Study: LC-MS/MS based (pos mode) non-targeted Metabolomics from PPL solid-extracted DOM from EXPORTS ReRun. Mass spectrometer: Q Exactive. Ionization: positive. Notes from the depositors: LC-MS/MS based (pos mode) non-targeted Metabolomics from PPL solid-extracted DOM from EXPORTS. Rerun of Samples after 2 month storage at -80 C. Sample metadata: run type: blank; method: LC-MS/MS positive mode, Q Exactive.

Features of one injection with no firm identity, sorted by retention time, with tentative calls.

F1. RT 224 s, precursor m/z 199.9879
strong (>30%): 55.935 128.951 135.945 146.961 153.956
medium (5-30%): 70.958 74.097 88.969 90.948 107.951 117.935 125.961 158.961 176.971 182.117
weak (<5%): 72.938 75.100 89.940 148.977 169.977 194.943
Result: Likely inorganic or metal-containing ion.

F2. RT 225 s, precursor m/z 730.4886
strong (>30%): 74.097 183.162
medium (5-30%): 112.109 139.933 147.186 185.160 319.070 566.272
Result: Candidate ion formulas, none certain: C42H68NO9+ (score 0.34, explains 59%). Small ions: 74.097 C4H12N+.

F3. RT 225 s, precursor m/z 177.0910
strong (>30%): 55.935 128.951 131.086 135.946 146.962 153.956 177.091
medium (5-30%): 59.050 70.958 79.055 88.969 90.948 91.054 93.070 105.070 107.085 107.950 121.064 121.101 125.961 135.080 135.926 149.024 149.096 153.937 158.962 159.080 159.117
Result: Best ion formula, uncertain: C11H13O2+. Much of the strong signal is not assigned to this ion.

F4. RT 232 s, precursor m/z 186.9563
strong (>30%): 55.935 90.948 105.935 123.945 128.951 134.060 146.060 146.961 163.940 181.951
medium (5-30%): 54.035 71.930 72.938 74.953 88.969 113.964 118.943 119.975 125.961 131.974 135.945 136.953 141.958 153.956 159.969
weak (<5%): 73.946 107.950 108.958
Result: Likely inorganic or metal-containing ion.

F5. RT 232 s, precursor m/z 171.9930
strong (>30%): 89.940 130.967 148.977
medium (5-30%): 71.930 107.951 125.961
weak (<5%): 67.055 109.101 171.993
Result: Likely inorganic or metal-containing ion.

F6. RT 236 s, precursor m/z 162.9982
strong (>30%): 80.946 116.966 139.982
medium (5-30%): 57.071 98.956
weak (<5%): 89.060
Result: Likely inorganic or metal-containing ion.

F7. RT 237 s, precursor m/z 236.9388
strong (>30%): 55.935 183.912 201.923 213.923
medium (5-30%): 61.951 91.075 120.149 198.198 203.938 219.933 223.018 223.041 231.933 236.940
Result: Likely inorganic or metal-containing ion.

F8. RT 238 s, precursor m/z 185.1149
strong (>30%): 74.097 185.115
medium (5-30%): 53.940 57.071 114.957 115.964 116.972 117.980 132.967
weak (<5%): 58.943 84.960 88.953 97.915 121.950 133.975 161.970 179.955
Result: Likely inorganic or metal-containing ion. This scan alone may not settle the call.

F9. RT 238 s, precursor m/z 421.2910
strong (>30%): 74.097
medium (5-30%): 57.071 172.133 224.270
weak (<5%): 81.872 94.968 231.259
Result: Candidate ion formulas, none certain: C20H41N2O7+ (score 0.25, explains 48%). Small ions: 74.097 C4H12N+, 57.071 C4H9+.

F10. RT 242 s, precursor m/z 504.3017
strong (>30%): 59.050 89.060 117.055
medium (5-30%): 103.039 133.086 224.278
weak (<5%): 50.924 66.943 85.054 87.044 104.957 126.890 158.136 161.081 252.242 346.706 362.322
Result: Likely COC(=O)COCCOCCOCCOCCOCCOCCOCCOCCOCCO (C21H42O12, [M+NH4]+). Class: Carboxylic acids and derivatives.
Peaks:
- 59.050 = C3H7O+
- 87.044 = C4H7O2+
- 89.060 = C4H9O2+
- 103.039 = C4H7O3+
- 117.055 = C5H9O3+
- 133.086 = C6H13O3+
- 161.081 = C7H13O4+
Structure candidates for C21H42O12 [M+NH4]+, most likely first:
- 0.76 COC(=O)COCCOCCOCCOCCOCCOCCOCCOCCOCCO
- 0.24 other

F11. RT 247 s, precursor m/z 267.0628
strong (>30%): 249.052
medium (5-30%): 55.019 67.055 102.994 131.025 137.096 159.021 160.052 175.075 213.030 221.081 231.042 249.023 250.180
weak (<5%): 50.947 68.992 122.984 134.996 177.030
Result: [M+H]+ of C9H15O7P; best candidate, uncertain: 3-[bis(2-carboxyethyl)phosphoryl]propanoic acid, O=C(O)CCP(=O)(CCC(=O)O)CCC(=O)O.
Peaks:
- 55.019 = C3H3O+
- 67.055 = C5H7+
- 122.984 = C2H4O4P+ (C7H12O3 lost)
- 137.096 = C9H13O+ (H3O6P lost)
- 159.021 = C6H8O3P+ (C3H8O4 lost)
- 231.042 = C9H12O5P+ (2 H2O lost)
- 249.052 = C9H14O6P+ (H2O lost)
Structure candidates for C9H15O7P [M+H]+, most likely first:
- 0.52 3-[bis(2-carboxyethyl)phosphoryl]propanoic acid, O=C(O)CCP(=O)(CCC(=O)O)CCC(=O)O
- 0.48 other

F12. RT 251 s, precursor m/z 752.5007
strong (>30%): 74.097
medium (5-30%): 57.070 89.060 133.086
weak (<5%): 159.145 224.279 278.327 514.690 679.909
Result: Candidate ion formulas, none certain: C45H71NO6P+ (score 0.13, explains 69%). Small ions: 133.086 C6H13O3+, 89.060 C4H9O2+, 74.097 C4H12N+, 57.070 C4H9+.

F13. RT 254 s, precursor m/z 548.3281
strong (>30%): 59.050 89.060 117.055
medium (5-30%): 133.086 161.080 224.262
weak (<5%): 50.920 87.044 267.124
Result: Likely COC(=O)COCCOCCOCCOCCOCCOCCOCCOCCOCCOCCO (C23H46O13, [M+NH4]+).
Peaks:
- 59.050 = C3H7O+
- 87.044 = C4H7O2+
- 89.060 = C4H9O2+
- 117.055 = C5H9O3+
- 133.086 = C6H13O3+
- 267.124 = C14H19O5+
Structure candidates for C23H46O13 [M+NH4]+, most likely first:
- 0.71 COC(=O)COCCOCCOCCOCCOCCOCCOCCOCCOCCOCCO
- 0.04 O=C(O)CCOCCOCCOCCOCCOCCOCCOCCOCCOCCOCCO
- 0.25 other

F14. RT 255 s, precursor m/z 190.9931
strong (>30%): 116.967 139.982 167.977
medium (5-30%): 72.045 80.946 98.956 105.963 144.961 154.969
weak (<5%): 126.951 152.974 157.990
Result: Likely inorganic or metal-containing ion.

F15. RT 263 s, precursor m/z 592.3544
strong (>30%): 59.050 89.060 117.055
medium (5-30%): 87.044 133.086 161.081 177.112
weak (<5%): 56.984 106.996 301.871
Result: Likely COC(=O)COCCOCCOCCOCCOCCOCCOCCOCCOCCOCCOCCO (C25H50O14, [M+NH4]+). Class: Carboxylic acids and derivatives.
Peaks:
- 59.050 = C3H7O+
- 87.044 = C4H7O2+
- 89.060 = C4H9O2+
- 117.055 = C5H9O3+
- 133.086 = C6H13O3+
- 161.081 = C7H13O4+
- 177.112 = C8H17O4+
Structure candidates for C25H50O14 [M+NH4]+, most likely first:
- 0.72 COC(=O)COCCOCCOCCOCCOCCOCCOCCOCCOCCOCCOCCO
- 0.28 other
